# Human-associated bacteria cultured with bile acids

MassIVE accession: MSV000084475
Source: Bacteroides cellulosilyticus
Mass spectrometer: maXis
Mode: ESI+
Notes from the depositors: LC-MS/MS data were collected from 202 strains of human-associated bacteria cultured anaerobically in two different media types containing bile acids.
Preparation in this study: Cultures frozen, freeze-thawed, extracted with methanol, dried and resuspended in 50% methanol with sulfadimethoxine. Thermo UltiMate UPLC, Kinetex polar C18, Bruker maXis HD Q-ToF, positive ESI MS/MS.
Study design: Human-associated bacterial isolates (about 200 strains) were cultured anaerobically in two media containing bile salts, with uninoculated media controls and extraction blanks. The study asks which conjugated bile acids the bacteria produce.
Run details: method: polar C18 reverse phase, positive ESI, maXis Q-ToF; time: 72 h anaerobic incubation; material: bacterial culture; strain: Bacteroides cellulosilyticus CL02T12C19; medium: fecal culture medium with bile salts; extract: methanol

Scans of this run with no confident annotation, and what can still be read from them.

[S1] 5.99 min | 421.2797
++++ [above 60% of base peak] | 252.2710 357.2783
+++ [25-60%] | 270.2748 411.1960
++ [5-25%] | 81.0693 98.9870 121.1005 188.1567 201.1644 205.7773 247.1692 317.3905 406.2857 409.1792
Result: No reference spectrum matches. No formula scored well. Fragments with one fitting formula: 121.1005 C9H13+, 81.0693 C6H9+.

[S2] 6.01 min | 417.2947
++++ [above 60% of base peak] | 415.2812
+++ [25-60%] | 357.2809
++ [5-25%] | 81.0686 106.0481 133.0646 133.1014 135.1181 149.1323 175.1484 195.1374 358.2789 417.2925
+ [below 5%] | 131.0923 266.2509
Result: Best ion formula, uncertain: C21H41N2O6+. A better scan would help confirm this.

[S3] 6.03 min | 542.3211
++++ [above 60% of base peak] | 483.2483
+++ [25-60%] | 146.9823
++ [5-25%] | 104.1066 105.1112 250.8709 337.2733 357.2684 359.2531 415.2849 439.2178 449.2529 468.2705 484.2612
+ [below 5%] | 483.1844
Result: Tentatively the lipid LPC 18:2 (C26H50NO7P, [M+Na]+).
Assigned peaks: m/z 104.1066 C5H14NO+; m/z 146.9823 C2H5NaO4P+; m/z 337.2733 C21H37O3+; m/z 483.2483 C23H41NaO7P+ (C3H9N lost)

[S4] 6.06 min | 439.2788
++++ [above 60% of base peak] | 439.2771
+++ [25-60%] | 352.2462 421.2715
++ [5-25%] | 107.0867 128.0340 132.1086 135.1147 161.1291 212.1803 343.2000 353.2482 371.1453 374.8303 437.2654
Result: Best ion formula, uncertain: C21H40N2NaO6+. A better scan would help confirm this.

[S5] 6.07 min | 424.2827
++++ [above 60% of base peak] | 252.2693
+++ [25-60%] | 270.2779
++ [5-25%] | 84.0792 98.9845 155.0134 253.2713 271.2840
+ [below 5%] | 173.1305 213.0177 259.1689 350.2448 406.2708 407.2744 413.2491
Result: Best ion formula, uncertain: C20H43NO6P+. A better scan would help confirm this.

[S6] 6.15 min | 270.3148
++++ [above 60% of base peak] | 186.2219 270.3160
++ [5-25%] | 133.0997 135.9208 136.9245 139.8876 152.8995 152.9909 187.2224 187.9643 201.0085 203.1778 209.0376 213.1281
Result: Ion formula C18H40N+; adduct and structure open. A better scan would help confirm this.

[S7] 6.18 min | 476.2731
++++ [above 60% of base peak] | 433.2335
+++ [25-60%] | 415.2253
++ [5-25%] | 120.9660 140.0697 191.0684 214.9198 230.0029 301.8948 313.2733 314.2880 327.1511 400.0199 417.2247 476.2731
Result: Likely the lipid LPE 16:0 (C21H44NO7P, [M+Na]+).
Assigned peaks: m/z 140.0697 C7H10NO2+; m/z 313.2733 C19H37O3+; m/z 433.2335 C19H39NaO7P+ (C2H5N lost); m/z 476.2731 precursor

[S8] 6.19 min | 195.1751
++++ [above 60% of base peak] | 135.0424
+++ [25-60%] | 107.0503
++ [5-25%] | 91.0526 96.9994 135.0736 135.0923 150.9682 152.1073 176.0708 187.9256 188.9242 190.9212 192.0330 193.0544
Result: Ion formula C13H23O+; adduct and structure open. A better scan would help confirm this. Some main peaks are unassigned, so the spectrum may be mixed.

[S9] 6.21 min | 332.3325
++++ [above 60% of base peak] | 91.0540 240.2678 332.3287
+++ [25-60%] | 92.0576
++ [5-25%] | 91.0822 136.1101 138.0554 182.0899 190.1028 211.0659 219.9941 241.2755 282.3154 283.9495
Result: [M]+ of C23H42N; probably Benzyl-dimethyl-tetradecylammonium, CCCCCCCCCCCCCC[N+](C)(C)Cc1ccccc1 or a near isomer. Likely class: Benzene and substituted derivatives. A better scan would help confirm this.
Assigned peaks: m/z 91.0540 C7H7+; m/z 240.2678 C16H34N+ (C7H8 lost); m/z 282.3154 C19H40N+ (C4H2 lost); m/z 332.3287 precursor
Possible structures for C23H42N [M]+ (probability): Benzyl-dimethyl-tetradecylammonium, CCCCCCCCCCCCCC[N+](C)(C)Cc1ccccc1, p=35%; benzyl-dodecyl-methyl-propylazanium, CCCCCCCCCCCC[N+](C)(CCC)Cc1ccccc1, p=3%; something else, p=62%

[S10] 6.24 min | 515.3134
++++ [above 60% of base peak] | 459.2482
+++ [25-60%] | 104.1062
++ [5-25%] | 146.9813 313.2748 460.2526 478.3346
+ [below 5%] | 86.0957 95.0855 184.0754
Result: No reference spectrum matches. No formula scored well. Neutral losses: C4H8 to 459.2482. Fragments with one fitting formula: 104.1062 C5H14NO+. Possible markers: 104.1062 (choline).

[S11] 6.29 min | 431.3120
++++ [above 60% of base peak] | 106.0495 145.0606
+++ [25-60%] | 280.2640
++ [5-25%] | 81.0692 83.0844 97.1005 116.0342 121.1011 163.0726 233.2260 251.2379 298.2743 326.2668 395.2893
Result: [M+H]+ of C22H42N2O6; a weak lead is N-3-hydroxy-13-methyl-hexadecanoyl glycyl-serine, CC(C)CCCCCCCCCCCC(O)CC(=O)NCC(=O)NC(CO)C(=O)O or something close to it.
Assigned peaks: m/z 81.0692 C6H9+; m/z 83.0844 C6H11+; m/z 97.1005 C7H13+; m/z 106.0495 C3H8NO3+; m/z 116.0342 C4H6NO3+; m/z 121.1011 C9H13+; m/z 145.0606 C5H9N2O3+; m/z 233.2260 C17H29+; m/z 280.2640 C18H34NO+; m/z 298.2743 C18H36NO2+; m/z 326.2668 C19H36NO3+; m/z 395.2893 C22H39N2O4+ (2 H2O lost)
Possible structures for C22H42N2O6 [M+H]+ (probability): N-3-hydroxy-13-methyl-hexadecanoyl glycyl-serine, CC(C)CCCCCCCCCCCC(O)CC(=O)NCC(=O)NC(CO)C(=O)O, p=63%; CCCCCCCCCCCCCCC(O)CC(=O)NCC(=O)NC(CO)C(=O)O (in silico), p=4%; something else, p=33%

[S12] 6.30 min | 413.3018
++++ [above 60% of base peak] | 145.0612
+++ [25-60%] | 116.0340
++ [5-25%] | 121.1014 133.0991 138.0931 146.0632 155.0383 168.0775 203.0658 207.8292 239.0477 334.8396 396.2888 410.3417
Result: Best ion formula, uncertain: C22H41N2O5+. Another ion of the same compound would help confirm this.
Assigned peaks: m/z 116.0340 C4H6NO3+; m/z 121.1014 C9H13+; m/z 145.0612 C5H9N2O3+; m/z 203.0658 C7H11N2O5+

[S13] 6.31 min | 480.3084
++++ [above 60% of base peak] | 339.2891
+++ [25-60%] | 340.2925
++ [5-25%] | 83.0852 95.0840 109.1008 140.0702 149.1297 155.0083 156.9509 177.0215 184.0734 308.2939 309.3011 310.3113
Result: Ion formula C23H47NO7P+; adduct and structure open. Likely class: Glycerophospholipids. A better scan would help confirm this.
Assigned peaks: m/z 83.0852 C6H11+; m/z 109.1008 C8H13+; m/z 140.0702 C7H10NO2+; m/z 184.0734 C5H15NO4P+; m/z 308.2939 C20H38NO+; m/z 339.2891 C21H39O3+

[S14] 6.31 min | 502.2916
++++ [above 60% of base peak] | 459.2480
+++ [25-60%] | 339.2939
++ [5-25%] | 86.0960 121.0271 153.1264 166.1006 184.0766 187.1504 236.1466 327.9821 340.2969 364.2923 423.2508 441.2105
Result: Tentatively the lipid LPE 18:1 (C23H46NO7P, [M+Na]+).
Assigned peaks: m/z 86.0960 C5H12N+; m/z 153.1264 C10H17O+; m/z 423.2508 C20H40O7P+ (C3H6NNa lost); m/z 459.2480 C21H41NaO7P+ (C2H5N lost)

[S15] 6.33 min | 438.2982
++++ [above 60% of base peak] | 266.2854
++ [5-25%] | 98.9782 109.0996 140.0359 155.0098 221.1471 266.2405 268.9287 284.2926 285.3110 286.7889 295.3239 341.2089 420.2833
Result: Ion formula C21H45NO6P+; adduct and structure open.

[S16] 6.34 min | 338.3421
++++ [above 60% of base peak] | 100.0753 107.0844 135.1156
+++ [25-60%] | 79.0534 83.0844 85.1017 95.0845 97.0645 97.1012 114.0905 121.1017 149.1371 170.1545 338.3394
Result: Tentatively the lipid FA 22:1 amide (C22H43NO, [M+H]+).
Assigned peaks: m/z 79.0534 C6H7+; m/z 83.0844 C6H11+; m/z 85.1017 C6H13+; m/z 95.0845 C7H11+; m/z 97.0645 C6H9O+; m/z 97.1012 C7H13+; m/z 100.0753 C5H10NO+; m/z 107.0844 C8H11+; m/z 114.0905 C6H12NO+; m/z 121.1017 C9H13+; m/z 135.1156 C10H15+; m/z 170.1545 C10H20NO+; m/z 338.3394 precursor

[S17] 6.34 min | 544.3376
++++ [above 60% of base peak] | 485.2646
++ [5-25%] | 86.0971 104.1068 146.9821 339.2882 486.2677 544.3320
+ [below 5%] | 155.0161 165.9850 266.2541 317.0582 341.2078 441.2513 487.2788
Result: Likely formula C26H52NO7P ([M+Na]+, ion C26H52NNaO7P+). A better scan would help confirm this.
Assigned peaks: m/z 86.0971 C5H12N+; m/z 104.1068 C5H14NO+; m/z 146.9821 C2H5NaO4P+; m/z 339.2882 C21H39O3+; m/z 485.2646 C23H43NaO7P+ (C3H9N lost); m/z 544.3320 precursor

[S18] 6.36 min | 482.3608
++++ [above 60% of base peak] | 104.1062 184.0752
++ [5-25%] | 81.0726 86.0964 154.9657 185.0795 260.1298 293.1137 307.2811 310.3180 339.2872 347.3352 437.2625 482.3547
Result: Ion formula C24H53NO6P+; adduct and structure open. A better scan would help confirm this.

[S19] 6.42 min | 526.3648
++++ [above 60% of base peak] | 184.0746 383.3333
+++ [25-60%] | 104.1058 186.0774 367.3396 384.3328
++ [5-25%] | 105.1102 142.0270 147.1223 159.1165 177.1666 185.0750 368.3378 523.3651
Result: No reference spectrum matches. No formula scored well. Fragments with one fitting formula: 159.1165 C12H15+.

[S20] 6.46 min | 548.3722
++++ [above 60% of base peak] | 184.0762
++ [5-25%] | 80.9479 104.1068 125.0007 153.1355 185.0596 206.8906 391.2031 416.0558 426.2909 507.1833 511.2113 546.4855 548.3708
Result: Likely formula C28H54NO7P ([M+H]+, ion C28H55NO7P+).
Assigned peaks: m/z 104.1068 C5H14NO+; m/z 184.0762 C12H10NO+; m/z 185.0596 C12H9O2+; m/z 548.3708 precursor

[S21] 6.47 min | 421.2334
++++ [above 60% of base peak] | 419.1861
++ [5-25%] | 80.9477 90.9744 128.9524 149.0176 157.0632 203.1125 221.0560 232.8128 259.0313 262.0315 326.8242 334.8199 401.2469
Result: Ion formula C18H39NaO7P+; adduct and structure open. A better scan would help confirm this. Some main peaks are unassigned, so the spectrum may be mixed.

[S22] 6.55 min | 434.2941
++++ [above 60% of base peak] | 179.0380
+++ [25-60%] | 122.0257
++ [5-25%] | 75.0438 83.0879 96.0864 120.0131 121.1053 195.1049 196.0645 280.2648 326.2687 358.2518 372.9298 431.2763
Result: Best ion formula, uncertain: C22H44NO5S+.

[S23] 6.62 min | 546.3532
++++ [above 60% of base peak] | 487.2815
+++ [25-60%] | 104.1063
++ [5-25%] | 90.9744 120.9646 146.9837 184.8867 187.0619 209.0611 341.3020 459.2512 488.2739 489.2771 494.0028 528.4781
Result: Ion formula C26H54NNaO7P+; adduct and structure open.

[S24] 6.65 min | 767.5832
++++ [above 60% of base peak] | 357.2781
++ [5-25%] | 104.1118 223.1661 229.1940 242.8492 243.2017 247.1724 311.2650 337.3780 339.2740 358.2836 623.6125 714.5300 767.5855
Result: Likely formula C48H78O7 ([M+H]+, ion C48H79O7+).
Assigned peaks: m/z 229.1940 C17H25+; m/z 357.2781 C24H37O2+; m/z 767.5855 precursor
Possible structures for C48H78O7 [M+H]+ (probability): CC(CCC(=O)OC1CCC2(C)C(C1)CC(O)C1C2CCC2(C)C(C(C)CCC(=O)O)CCC12)C1CCC2C3C(O)CC4CC(O)CCC4(C)C3CCC12C, p=14%; CC(CCC(=O)OC1CCC2(C)C(CCC3C2CC(O)C2(C)C(C(C)CCC(=O)O)CCC32)C1)C1CCC2C3CCC4CC(O)CCC4(C)C3CC(O)C12C, p=5%; CC(CCC(=O)OC1CCC2(C)C(C1)CC(O)C1C2CCC2(C)C(C(C)CCC(=O)O)CCC12)C1CCC2C3CC(O)C4CC(O)CCC4(C)C3CCC12C, p=4%; something else, p=77%

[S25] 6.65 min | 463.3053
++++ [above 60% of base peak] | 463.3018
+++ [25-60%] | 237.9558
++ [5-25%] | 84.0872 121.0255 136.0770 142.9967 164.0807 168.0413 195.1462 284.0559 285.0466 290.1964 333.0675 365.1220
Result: Best ion formula, uncertain: C27H43O6+. Some main peaks are unassigned, so the spectrum may be mixed.

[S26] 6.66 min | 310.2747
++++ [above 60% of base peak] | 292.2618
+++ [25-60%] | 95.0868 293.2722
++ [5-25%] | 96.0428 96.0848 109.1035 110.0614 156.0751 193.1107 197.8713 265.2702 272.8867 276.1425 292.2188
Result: Ion formula C19H36NO2+; adduct and structure open.

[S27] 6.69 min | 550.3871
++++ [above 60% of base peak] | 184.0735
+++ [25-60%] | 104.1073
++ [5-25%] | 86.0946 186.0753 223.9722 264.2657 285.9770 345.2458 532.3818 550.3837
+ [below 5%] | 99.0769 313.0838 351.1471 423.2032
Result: Likely the lipid LPC 20:1 (C28H56NO7P, [M+H]+).
Assigned peaks: m/z 104.1073 C5H14NO+; m/z 184.0735 C5H15NO4P+; m/z 550.3837 precursor

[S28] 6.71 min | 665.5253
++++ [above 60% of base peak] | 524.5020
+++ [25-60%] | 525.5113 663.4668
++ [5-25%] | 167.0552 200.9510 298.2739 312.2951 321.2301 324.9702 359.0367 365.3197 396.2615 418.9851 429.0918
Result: Best ion formula, uncertain: C35H74N2O7P+. A better scan would help confirm this.
Assigned peaks: m/z 298.2739 C18H36NO2+; m/z 321.2301 C15H34N2O3P+; m/z 365.3197 C27H41+; m/z 524.5020 C33H66NO3+

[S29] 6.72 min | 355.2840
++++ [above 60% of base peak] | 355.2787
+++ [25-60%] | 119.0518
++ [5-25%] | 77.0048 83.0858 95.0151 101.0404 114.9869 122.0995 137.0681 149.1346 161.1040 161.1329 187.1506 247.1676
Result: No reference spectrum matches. No formula scored well. Fragments with one fitting formula: 83.0858 C6H11+.
